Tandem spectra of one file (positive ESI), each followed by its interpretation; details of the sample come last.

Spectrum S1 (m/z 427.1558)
(69.0702;13) [C5H9+]
(81.0701;16) [C6H9+]
(85.0282;16) [C4H5O2+]
(93.0700;12) [C7H9+]
(95.0852;16) [C7H11+]
(107.0856;18) [C8H11+]
(109.1005;15) [C8H13+]
(114.0660;16)
(119.0856;15) [C9H11+]
(121.1013;14) [C9H13+]
(133.1009;17) [C10H13+]
(145.1011;15) [C11H13+]
(149.1327;13) [C11H17+]
(163.1119;13) [C11H15O+]
(168.1382;18)
(171.1172;13) [C13H15+]
(223.0630;15)
(233.1169;16) [C14H17O3+]
(233.1898;34)
(251.1253;100) [C12H20NaO4+]
(251.1630;16)
(251.2003;34)
Interpretation: Ion formula probably C18H28NaO10+. Another ion of the same compound would help confirm this. (p = 0.72). Retention 3.7 min.

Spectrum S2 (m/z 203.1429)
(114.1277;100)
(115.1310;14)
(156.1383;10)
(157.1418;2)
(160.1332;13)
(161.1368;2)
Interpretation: The ion is C14H19O+. This scan alone may not settle the call. Much of the strong signal is not assigned to this ion. Retention 3.8 min.

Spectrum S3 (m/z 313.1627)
(60.0812;12)
(67.0545;5) [C5H7+]
(81.0700;5) [C6H9+]
(85.0284;100) [C4H5O2+]
(86.0317;11)
(87.0324;4)
(93.0698;3)
(95.0855;10) [C7H11+]
(105.0699;2)
(107.0855;4)
(109.1011;13) [C8H13+]
(110.1044;2)
(121.1010;2)
(123.1167;9) [C9H15+]
(133.1011;8) [C10H13+]
(144.1019;3)
(151.1117;10) [C10H15O+]
(253.1433;10) [C14H21O4+]
(254.1469;3)
(259.1319;3)
(277.1435;2)
(313.1649;3) [C16H25O6+ (precursor)]
Interpretation: Ion formula probably C16H25O6+. Another ion of the same compound would help confirm this. (p = 0.64). Retention 3.8 min.

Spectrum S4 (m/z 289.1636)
(69.0701;10) [C5H9+]
(77.0058;18)
(81.0700;21) [C6H9+]
(94.0321;15)
(95.0854;13) [C7H11+]
(107.0491;32) [C7H7O+]
(122.0270;22)
(123.1168;19) [C9H15+]
(133.1011;10) [C10H13+]
(137.0597;22) [C8H9O2+]
(161.1324;29) [C12H17+]
(164.0376;11)
(171.1168;20) [C13H15+]
(183.0652;11)
(189.1273;37) [C13H17O+]
(203.0701;100)
(204.0736;21)
(207.1379;57) [C13H19O2+]
(235.1327;65) [C14H19O3+]
(243.1580;13) [C13H23O4+]
(253.1426;24) [C14H21O4+]
(271.1520;16)
Interpretation: The ion is C14H25O6+. Another ion of the same compound would help confirm this. (p = 0.91). Retention 3.8 min.

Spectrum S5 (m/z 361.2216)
(60.0812;14)
(67.0545;7) [C5H7+]
(79.0543;7) [C6H7+]
(81.0700;15) [C6H9+]
(85.0285;100) [C4H5O2+]
(86.0318;10)
(93.0699;13) [C7H9+]
(95.0854;18) [C7H11+]
(107.0854;10) [C8H11+]
(119.0854;7) [C9H11+]
(121.1011;18) [C9H13+]
(122.0270;8)
(123.1168;8) [C9H15+]
(131.0856;7) [C10H11+]
(133.1010;7) [C10H13+]
(135.1169;9) [C10H15+]
(153.1274;7) [C10H17O+]
(271.1683;7) [C18H23O2+]
(289.1793;12) [C18H25O3+]
(291.1584;14) [C17H23O4+]
(307.1901;15) [C18H27O4+]
(309.1680;7) [C17H25O5+]
Interpretation: Ion C18H33O7+, likely [M+H]+ of C18H32O7; structure open. (p = 0.78). Retention 3.9 min.

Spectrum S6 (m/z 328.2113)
(67.0547;27) [C5H7+]
(81.0700;74) [C6H9+]
(85.0285;100) [C4H5O2+]
(91.0541;26) [C7H7+]
(93.0698;41) [C7H9+]
(95.0855;62) [C7H11+]
(105.0698;33) [C8H9+]
(107.0855;51) [C8H11+]
(109.1010;30) [C8H13+]
(119.0856;38) [C9H11+]
(121.1009;43) [C9H13+]
(131.0855;39) [C10H11+]
(133.1012;43) [C10H13+]
(135.0802;30) [C9H11O+]
(145.1011;41) [C11H13+]
(149.0963;30) [C10H13O+]
(177.0909;48) [C11H13O2+]
(273.1519;31)
(273.1828;36)
(275.1998;27)
(291.1945;47)
(328.2112;70) [C17H30NO5+ (precursor)]
Interpretation: Ion formula probably C17H30NO5+. (p = 0.58). Retention 3.9 min.

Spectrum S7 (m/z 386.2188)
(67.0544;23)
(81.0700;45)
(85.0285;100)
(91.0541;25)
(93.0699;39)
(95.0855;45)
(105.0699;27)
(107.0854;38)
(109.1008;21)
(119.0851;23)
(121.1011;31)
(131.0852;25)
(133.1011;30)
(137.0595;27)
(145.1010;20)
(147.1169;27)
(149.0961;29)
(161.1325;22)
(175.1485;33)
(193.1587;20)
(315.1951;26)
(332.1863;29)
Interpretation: Losses from the precursor: 3 H2O to 332.1863. By mass alone: 161.1325 C12H17+, 147.1169 C11H15+, 145.1010 C11H13+, 133.1011 C10H13+, 131.0852 C10H11+, 121.1011 C9H13+, 119.0851 C9H11+, 109.1008 C8H13+, 107.0854 C8H11+, 105.0699 C8H9+, 95.0855 C7H11+, 93.0699 C7H9+, 91.0541 C7H7+, 85.0285 C4H5O2+, 81.0700 C6H9+, 67.0544 C5H7+. Often a marker: 91.0541 (benzyl or tropylium); isomers are possible. Ranked ion formulas (unconfirmed): C19H32NO7+ (95% of fragment height). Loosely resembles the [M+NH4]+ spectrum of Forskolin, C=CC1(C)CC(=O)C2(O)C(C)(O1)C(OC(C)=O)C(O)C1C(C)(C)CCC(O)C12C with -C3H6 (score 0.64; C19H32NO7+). Retention 4.0 min.

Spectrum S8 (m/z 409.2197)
(67.0545;5) [C5H7+]
(69.0702;5) [C5H9+]
(81.0701;10) [C6H9+]
(85.0283;5) [C4H5O2+]
(95.0855;10) [C7H11+]
(107.0853;5) [C8H11+]
(109.1012;7) [C8H13+]
(114.0663;8)
(119.0855;13) [C9H11+]
(137.1323;9) [C10H17+]
(141.0179;5) [C6H5O4+]
(149.0962;6) [C10H13O+]
(159.0805;16) [C11H11O+]
(159.1168;5) [C12H15+]
(161.1324;7) [C12H17+]
(179.1429;5) [C12H19O+]
(181.1586;6) [C12H21O+]
(197.1534;11) [C12H21O2+]
(199.1686;5) [C12H23O2+]
(215.1429;11) [C15H19O+]
(225.1091;5) [C10H18NaO4+]
(409.2192;100) [C20H34NaO7+ (precursor)]
Interpretation: Ion formula probably C20H34NaO7+. Another ion of the same compound would help confirm this. (p = 0.68). Retention 4.2 min.

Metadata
Organism or sample type: Homo sapiens
Mass spectrometer: Q Exactive
Sample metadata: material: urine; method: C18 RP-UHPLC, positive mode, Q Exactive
Dataset: IIN - Seed Urine Data
